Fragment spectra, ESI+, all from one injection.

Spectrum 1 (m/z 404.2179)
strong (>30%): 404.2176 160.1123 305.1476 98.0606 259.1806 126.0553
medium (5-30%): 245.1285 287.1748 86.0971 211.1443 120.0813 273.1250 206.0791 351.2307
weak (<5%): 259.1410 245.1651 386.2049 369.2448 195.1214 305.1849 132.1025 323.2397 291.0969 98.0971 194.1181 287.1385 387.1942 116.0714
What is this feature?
Ion formula probably C21H30N3O5+. Another ion of the same compound would help confirm this. RT = 4.7 min.
Assigned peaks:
  404.2176: C21H30N3O5+ (precursor)
  305.1849: C17H25N2O3+ (loss of C4H5NO2)
  291.0969: C14H15N2O5+
  287.1748: C17H23N2O2+
  287.1385: C16H19N2O3+
  273.1250: C15H17N2O3+
  259.1806: C16H23N2O+
  245.1651: C15H21N2O+
  245.1285: C14H17N2O2+
  211.1443: C11H19N2O2+
  194.1181: C11H16NO2+
  160.1123: C11H14N+
  132.1025: C6H14NO2+
  126.0553: C6H8NO2+
  120.0813: C8H10N+
  116.0714: C5H10NO2+
  98.0971: C6H12N+
  98.0606: C5H8NO+
  86.0971: C5H12N+

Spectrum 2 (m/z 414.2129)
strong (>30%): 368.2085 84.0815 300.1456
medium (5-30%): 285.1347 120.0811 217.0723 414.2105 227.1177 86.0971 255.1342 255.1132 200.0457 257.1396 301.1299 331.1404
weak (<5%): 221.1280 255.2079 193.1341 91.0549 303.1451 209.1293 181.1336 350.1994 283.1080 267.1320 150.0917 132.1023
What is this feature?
Losses from the precursor: CH2O2 to 368.2085. Small ions: 120.0811 C8H10N+, 86.0971 C5H12N+, 84.0815 C5H10N+. Formula: undetermined. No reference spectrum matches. RT = 4.7 min

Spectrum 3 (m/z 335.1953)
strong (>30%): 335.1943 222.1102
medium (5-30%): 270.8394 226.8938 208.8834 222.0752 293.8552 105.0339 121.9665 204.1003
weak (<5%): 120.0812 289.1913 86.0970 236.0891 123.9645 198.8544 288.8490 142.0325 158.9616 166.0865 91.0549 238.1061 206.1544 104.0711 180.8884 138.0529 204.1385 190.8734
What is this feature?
Ion formula probably C16H28N2NaO4+. Another ion of the same compound would help confirm this. RT = 4.7 min

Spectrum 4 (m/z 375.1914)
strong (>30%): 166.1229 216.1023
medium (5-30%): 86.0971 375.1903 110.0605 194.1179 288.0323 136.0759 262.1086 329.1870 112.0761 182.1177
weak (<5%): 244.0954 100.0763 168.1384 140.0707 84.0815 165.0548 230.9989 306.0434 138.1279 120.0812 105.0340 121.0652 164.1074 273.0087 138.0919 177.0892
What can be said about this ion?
C20H27N2O5+; most likely C20H26N2O5 as [M+H]+. No structure assigned. RT = 4.7 min.
Assigned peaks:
  375.1903: C20H27N2O5+ (precursor)
  329.1870: C19H25N2O3+ (loss of CH2O2)
  262.1086: C14H16NO4+
  216.1023: C13H14NO2+
  194.1179: C11H16NO2+
  182.1177: C10H16NO2+
  168.1384: C10H18NO+
  166.1229: C10H16NO+
  136.0759: C8H10NO+
  112.0761: C6H10NO+
  110.0605: C6H8NO+
  100.0763: C5H10NO+
  86.0971: C5H12N+

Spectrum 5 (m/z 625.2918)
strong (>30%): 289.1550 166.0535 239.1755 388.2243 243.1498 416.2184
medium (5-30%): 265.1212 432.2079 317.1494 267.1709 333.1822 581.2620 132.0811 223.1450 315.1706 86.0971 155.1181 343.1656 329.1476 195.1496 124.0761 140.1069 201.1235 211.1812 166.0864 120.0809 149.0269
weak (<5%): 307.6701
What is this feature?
Small ions: 155.1181 C8H15N2O+, 132.0811 C9H10N+, 124.0761 C7H10NO+, 120.0809 C8H10N+, 86.0971 C5H12N+. Formula: undetermined. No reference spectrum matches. RT = 4.7 min

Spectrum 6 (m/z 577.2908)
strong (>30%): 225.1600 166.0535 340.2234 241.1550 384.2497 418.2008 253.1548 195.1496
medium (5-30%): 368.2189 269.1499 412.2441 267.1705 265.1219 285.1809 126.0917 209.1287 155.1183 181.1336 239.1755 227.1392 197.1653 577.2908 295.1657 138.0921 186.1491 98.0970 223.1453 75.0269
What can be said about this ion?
Small ions: 155.1183 C8H15N2O+, 138.0921 C8H12NO+, 126.0917 C7H12NO+, 98.0970 C6H12N+. Candidate ion formulas, none certain: C33H41N2O7+, score 0.13. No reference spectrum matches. RT = 4.8 min

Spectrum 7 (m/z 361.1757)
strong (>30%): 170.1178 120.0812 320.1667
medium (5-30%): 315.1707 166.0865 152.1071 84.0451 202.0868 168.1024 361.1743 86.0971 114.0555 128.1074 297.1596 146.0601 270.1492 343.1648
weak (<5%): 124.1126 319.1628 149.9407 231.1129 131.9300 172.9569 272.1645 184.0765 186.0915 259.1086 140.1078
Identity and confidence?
C19H25N2O5+; most likely C19H24N2O5 as [M+H]+. No structure assigned. Likely class: Carboxylic acids and derivatives. RT = 4.8 min.
Assigned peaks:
  361.1743: C19H25N2O5+ (precursor)
  343.1648: C19H23N2O4+ (loss of H2O)
  315.1707: C18H23N2O3+ (loss of CH2O2)
  297.1596: C18H21N2O2+ (loss of CH2O2 + H2O)
  270.1492: C17H20NO2+ (loss of C2H5NO3)
  231.1129: C13H15N2O2+
  202.0868: C12H12NO2+
  170.1178: C9H16NO2+
  168.1024: C9H14NO2+
  166.0865: C9H12NO2+
  152.1071: C9H14NO+
  146.0601: C9H8NO+
  128.1074: C7H14NO+
  124.1126: C8H14N+
  120.0812: C8H10N+
  114.0555: C5H8NO2+
  86.0971: C5H12N+
  84.0451: C4H6NO+

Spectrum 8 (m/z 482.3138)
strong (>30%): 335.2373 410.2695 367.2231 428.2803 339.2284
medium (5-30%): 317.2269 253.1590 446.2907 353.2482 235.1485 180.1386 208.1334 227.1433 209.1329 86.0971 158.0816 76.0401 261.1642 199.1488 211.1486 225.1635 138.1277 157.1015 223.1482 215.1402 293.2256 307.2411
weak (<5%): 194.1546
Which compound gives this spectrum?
Ion formula probably C26H44NO7+. This scan alone may not settle the call. RT = 4.8 min.
Assigned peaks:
  446.2907: C26H40NO5+ (loss of 2 H2O)
  428.2803: C26H38NO4+ (loss of 3 H2O)
  410.2695: C26H36NO3+ (loss of H8O4)
  353.2482: C24H33O2+
  335.2373: C24H31O+
  317.2269: C24H29+
  307.2411: C23H31+
  261.1642: C20H21+
  253.1590: C18H21O+
  235.1485: C18H19+
  227.1433: C16H19O+
  225.1635: C17H21+
  223.1482: C17H19+
  211.1486: C16H19+
  209.1329: C16H17+
  208.1334: C12H18NO2+
  199.1488: C15H19+
  194.1546: C12H20NO+
  180.1386: C11H18NO+
  158.0816: C7H12NO3+
  157.1015: C12H13+
  138.1277: C9H16N+
  86.0971: C5H12N+
  76.0401: C2H6NO2+

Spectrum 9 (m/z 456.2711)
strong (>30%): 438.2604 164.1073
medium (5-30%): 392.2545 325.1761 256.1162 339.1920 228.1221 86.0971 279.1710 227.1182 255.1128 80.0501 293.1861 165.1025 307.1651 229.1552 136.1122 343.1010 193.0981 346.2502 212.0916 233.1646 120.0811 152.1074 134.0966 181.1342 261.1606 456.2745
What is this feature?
Ion formula probably C22H38N3O7+. This scan alone may not settle the call. RT = 4.8 min.
Assigned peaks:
  456.2745: C22H38N3O7+ (precursor)
  438.2604: C22H36N3O6+ (loss of H2O)
  392.2545: C21H34N3O4+ (loss of CH2O2 + H2O)
  346.2502: C20H32N3O2+
  339.1920: C17H27N2O5+
  325.1761: C16H25N2O5+
  307.1651: C16H23N2O4+
  293.1861: C16H25N2O3+
  279.1710: C15H23N2O3+
  261.1606: C15H21N2O2+
  233.1646: C14H21N2O+
  229.1552: C11H21N2O3+
  227.1182: C14H15N2O+
  212.0916: C10H14NO4+
  193.0981: C10H13N2O2+
  181.1342: C10H17N2O+
  165.1025: C9H13N2O+
  164.1073: C10H14NO+
  152.1074: C9H14NO+
  136.1122: C9H14N+
  134.0966: C9H12N+
  120.0811: C8H10N+
  86.0971: C5H12N+
  80.0501: C5H6N+

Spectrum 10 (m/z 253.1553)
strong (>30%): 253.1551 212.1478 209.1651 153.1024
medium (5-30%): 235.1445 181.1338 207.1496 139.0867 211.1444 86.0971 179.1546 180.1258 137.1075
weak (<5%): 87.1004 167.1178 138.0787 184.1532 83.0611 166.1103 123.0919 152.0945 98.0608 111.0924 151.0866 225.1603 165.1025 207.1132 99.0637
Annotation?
Ion formula probably C13H21N2O3+. Another ion of the same compound would help confirm this. RT = 4.8 min.
Assigned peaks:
  253.1551: C13H21N2O3+ (precursor)
  235.1445: C13H19N2O2+ (loss of H2O)
  211.1444: C11H19N2O2+ (loss of C2H2O)
  209.1651: C12H21N2O+ (loss of CO2)
  207.1496: C12H19N2O+ (loss of CH2O2)
  181.1338: C10H17N2O+ (loss of C3H4O2)
  180.1258: C10H16N2O+•
  179.1546: C11H19N2+ (loss of C2H2O3)
  167.1178: C9H15N2O+ (loss of C4H6O2)
  153.1024: C8H13N2O+
  139.0867: C7H11N2O+
  137.1075: C8H13N2+
  86.0971: C5H12N+
  83.0611: C4H7N2+

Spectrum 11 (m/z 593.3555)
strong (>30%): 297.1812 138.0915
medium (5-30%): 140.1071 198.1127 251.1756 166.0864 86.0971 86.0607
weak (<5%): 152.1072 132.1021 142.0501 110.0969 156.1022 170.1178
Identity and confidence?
Possibly a dimer of the ion at 297.1812. Small ions: 140.1071 C8H14NO+, 138.0915 C8H12NO+, 86.0971 C5H12N+, 86.0607 C4H8NO+. Candidate ion formulas, none certain: C30H49N4O8+, score 0.18. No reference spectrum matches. RT = 4.8 min

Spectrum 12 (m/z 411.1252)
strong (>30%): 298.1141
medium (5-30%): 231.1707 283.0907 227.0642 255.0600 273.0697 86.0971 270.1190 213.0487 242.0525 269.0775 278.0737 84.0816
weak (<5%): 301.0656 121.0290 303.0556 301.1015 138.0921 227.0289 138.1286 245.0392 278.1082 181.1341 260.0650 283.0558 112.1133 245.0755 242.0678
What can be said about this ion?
Small ions: 86.0971 C5H12N+, 84.0816 C5H10N+. Candidate ion formulas, none certain: C14H23N2O12+, score 0.48. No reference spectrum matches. RT = 4.9 min

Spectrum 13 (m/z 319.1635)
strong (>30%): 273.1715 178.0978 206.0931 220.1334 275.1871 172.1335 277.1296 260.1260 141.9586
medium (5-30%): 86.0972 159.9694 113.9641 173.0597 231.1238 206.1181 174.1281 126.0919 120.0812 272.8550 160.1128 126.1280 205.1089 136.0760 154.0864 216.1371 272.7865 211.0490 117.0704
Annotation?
Composition C15H24N2NaO4+; not identified further. Another ion of the same compound would help confirm this. RT = 4.9 min.
Assigned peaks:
  277.1296: C13H20NNaO4+•
  260.1260: C13H19NNaO3+ (loss of C2H5NO)
  231.1238: C12H18NNaO2+•
  220.1334: C13H18NO2+ (loss of C2H6NNaO2)
  216.1371: C12H19NNaO+
  206.1181: C12H16NO2+
  206.0931: C12H14O3+•
  174.1281: C12H16N+
  173.0597: C11H9O2+
  172.1335: C9H18NO2+
  160.1128: C11H14N+
  154.0864: C8H12NO2+
  136.0760: C8H10NO+
  126.1280: C8H16N+
  126.0919: C7H12NO+
  120.0812: C8H10N+
  117.0704: C9H9+
  86.0972: C5H12N+

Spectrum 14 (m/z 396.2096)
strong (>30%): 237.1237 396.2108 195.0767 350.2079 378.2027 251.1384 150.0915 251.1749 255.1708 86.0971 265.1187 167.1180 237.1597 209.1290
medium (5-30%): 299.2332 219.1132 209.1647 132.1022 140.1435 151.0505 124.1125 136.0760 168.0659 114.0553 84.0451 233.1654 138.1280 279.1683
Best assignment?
Small ions: 168.0659 C8H10NO3+, 150.0915 C9H12NO+, 140.1435 C9H18N+, 138.1280 C9H16N+, 136.0760 C8H10NO+, 132.1022 C6H14NO2+, 124.1125 C8H14N+, 114.0553 C5H8NO2+, 86.0971 C5H12N+, 84.0451 C4H6NO+. Formula: undetermined. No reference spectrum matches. RT = 4.9 min

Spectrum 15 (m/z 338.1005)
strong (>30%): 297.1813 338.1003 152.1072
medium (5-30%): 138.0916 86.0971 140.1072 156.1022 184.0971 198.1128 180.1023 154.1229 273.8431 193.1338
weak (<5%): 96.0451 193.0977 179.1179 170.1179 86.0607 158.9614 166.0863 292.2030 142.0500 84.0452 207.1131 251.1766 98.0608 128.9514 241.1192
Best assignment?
Composition C17H17NNaO5+; not identified further. Another ion of the same compound would help confirm this. RT = 4.9 min

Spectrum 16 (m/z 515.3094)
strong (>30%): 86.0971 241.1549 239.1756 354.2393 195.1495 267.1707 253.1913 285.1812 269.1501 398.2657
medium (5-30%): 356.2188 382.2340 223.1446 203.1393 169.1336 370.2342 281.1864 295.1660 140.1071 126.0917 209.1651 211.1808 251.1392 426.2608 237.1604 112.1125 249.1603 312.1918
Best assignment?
Small ions: 140.1071 C8H14NO+, 126.0917 C7H12NO+, 112.1125 C7H14N+, 86.0971 C5H12N+. Formula: undetermined. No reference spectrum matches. RT = 4.9 min

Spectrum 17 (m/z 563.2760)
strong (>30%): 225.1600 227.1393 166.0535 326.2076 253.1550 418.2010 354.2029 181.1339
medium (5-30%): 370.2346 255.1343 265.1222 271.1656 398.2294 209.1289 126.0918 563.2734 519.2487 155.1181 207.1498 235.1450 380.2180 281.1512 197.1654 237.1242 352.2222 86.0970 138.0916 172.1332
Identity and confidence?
Small ions: 155.1181 C8H15N2O+, 138.0916 C8H12NO+, 126.0918 C7H12NO+, 86.0970 C5H12N+. Candidate ion formulas, none certain: C32H39N2O7+, score 0.24. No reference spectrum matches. RT = 4.9 min

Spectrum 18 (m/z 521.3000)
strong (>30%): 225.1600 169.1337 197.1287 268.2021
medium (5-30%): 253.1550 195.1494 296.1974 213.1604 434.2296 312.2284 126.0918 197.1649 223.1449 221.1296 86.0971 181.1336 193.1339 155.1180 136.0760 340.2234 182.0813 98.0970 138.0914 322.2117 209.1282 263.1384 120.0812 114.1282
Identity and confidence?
Small ions: 169.1337 C9H17N2O+, 155.1180 C8H15N2O+, 138.0914 C8H12NO+, 136.0760 C8H10NO+, 126.0918 C7H12NO+, 120.0812 C8H10N+, 114.1282 C7H16N+, 98.0970 C6H12N+, 86.0971 C5H12N+. Formula: undetermined. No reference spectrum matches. RT = 4.9 min

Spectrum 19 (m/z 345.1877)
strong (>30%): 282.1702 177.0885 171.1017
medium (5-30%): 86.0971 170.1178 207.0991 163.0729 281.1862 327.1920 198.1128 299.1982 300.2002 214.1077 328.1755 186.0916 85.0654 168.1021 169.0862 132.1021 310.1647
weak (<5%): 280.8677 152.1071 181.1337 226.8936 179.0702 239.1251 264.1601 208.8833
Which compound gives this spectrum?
Small ions: 132.1021 C6H14NO2+, 86.0971 C5H12N+, 85.0654 C5H9O+. Formula: undetermined. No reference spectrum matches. RT = 5.0 min

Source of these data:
MS platform: Q Exactive
Extract: PPL SPE, not acidified
Medium: iron-free medium
Run type: medium control
Method: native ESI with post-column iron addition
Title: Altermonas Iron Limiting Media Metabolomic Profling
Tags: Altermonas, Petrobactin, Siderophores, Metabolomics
